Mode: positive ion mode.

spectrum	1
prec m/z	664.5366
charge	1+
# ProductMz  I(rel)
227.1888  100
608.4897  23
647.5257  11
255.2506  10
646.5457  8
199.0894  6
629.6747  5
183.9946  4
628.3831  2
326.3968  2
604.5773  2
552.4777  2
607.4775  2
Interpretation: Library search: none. Tentative formulas, best first: C36H74NO9+, score 0.10. Observed at 42.0 min.

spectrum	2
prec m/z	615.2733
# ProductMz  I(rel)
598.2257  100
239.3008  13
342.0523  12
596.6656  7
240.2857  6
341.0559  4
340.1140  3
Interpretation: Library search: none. Formula: undetermined. Observed at 47.7 min.

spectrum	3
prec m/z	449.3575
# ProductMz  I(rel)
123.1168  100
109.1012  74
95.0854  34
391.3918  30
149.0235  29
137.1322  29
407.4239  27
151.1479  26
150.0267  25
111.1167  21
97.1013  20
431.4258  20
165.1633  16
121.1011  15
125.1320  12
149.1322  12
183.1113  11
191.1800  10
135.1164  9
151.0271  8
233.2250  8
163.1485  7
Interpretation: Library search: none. Formula: undetermined. Low-mass fragments fit 165.1633 C12H21+, 163.1485 C12H19+, 151.1479 C11H19+, 149.1322 C11H17+, 137.1322 C10H17+, 135.1164 C10H15+, 125.1320 C9H17+, 123.1168 C9H15+, 121.1011 C9H13+, 111.1167 C8H15+, 109.1012 C8H13+, 97.1013 C7H13+, 95.0854 C7H11+. Observed at 44.6 min.

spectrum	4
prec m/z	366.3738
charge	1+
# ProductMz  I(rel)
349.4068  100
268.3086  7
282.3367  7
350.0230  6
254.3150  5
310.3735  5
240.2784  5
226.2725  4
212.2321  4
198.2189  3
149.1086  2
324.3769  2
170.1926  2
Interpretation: Composition C24H48NO+; not identified further. This scan alone may not settle the call. Much of the strong signal is not assigned to this ion. Observed at 46.8 min.

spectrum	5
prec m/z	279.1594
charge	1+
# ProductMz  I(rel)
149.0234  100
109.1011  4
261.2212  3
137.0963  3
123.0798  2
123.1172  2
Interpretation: [M+H]+ of C16H22O4; a weak lead is Dibutyl phthalate, CCCCOC(=O)c1ccccc1C(=O)OCCCC or something close to it. Class: Benzene and substituted derivatives. Confidence 0.51. Observed at 46.4 min.
Peak assignments: 149.0234: C8H5O3+
Structure candidates for C16H22O4 [M+H]+, most likely first: Dibutyl phthalate, CCCCOC(=O)c1ccccc1C(=O)OCCCC (51%); Diisobutyl phthalate, CC(C)COC(=O)c1ccccc1C(=O)OCC(C)C (7%); MEHP, CCCCC(CC)COC(=O)c1ccccc1C(=O)O (5%); none of these (37%)

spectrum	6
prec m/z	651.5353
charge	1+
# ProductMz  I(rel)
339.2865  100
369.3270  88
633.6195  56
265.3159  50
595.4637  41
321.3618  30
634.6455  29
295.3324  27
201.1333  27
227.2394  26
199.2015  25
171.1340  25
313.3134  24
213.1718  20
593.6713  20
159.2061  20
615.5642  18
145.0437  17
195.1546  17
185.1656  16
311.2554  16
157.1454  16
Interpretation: Best ion formula, uncertain: C43H71O4+. This scan alone may not settle the call. Observed at 46.6 min.

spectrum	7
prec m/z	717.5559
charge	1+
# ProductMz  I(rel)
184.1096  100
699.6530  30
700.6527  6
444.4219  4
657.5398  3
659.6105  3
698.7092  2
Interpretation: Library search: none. Tentative formulas, best first: C39H78N2O7P+, score 0.09. Observed at 43.2 min.

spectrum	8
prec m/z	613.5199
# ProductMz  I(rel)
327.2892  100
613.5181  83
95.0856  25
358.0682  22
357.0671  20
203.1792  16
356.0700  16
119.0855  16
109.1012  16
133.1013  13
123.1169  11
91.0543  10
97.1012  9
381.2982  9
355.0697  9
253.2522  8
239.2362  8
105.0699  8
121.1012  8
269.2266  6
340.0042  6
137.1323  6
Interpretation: Best ion formula, uncertain: C40H69O4+. Observed at 48.4 min.
Peak assignments: 91.0543: C7H7+; 95.0856: C7H11+; 97.1012: C7H13+; 105.0699: C8H9+; 109.1012: C8H13+; 119.0855: C9H11+; 121.1012: C9H13+; 123.1169: C9H15+; 133.1013: C10H13+; 137.1323: C10H17+; 203.1792: C15H23+; 239.2362: C16H31O+; 253.2522: C17H33O+; 269.2266: C20H29+; 327.2892: C20H39O3+; 381.2982: C23H41O4+; 613.5181: precursor

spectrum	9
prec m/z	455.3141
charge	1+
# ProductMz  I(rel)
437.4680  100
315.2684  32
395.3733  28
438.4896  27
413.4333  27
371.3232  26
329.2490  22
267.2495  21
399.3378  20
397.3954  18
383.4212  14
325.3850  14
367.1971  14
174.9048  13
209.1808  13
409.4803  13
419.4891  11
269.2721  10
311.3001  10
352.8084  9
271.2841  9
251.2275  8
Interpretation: Best ion formula, uncertain: C27H44NaO4+. This scan alone may not settle the call. Observed at 42.5 min.

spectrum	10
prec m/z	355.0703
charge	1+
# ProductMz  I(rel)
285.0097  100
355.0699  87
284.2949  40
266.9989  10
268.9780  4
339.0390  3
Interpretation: Likely siloxane background ion. Confidence 0.95. Observed at 43.8 min.

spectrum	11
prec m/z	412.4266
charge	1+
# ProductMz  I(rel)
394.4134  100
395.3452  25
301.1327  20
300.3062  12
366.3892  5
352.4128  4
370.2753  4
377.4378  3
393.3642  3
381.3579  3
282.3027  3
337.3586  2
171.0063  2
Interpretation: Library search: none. Tentative formulas, best first: C25H54N3O+, score 0.12. Observed at 49.3 min.

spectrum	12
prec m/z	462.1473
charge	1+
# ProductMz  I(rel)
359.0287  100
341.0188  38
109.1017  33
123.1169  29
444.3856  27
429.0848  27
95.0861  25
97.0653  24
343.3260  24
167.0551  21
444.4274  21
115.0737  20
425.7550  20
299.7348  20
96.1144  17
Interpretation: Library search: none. Formula: undetermined. Low-mass fragments fit 123.1169 C9H15+, 109.1017 C8H13+, 97.0653 C6H9O+, 95.0861 C7H11+. Observed at 44.7 min.

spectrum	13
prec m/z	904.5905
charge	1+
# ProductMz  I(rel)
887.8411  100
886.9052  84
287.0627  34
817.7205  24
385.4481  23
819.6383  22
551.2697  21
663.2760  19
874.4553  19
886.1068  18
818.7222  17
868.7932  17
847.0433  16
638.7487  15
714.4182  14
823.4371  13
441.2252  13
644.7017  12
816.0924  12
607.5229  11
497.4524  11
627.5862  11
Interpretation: Best ion formula, uncertain: C47H87NO13P+. Much of the strong signal is not assigned to this ion. Observed at 48.0 min.

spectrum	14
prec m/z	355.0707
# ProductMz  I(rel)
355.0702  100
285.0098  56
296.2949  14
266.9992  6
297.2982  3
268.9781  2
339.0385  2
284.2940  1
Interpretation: Likely siloxane background ion. Confidence 0.95. Observed at 41.9 min.

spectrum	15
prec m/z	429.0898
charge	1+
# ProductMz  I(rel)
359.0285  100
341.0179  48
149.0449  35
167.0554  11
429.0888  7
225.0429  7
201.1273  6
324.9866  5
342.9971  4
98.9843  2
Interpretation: Likely siloxane background ion. Confidence 0.95. Observed at 49.5 min.

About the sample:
Sample origin: Homo sapiens
Mass spectrometer: LTQ Orbitrap Velos
Preparation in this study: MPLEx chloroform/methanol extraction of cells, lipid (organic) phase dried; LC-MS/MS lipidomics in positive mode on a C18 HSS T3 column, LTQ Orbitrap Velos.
Treatment: mock infection (control)
Method: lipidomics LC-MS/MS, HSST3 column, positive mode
Time: 12 h
Material: primary lung fibroblasts
Title: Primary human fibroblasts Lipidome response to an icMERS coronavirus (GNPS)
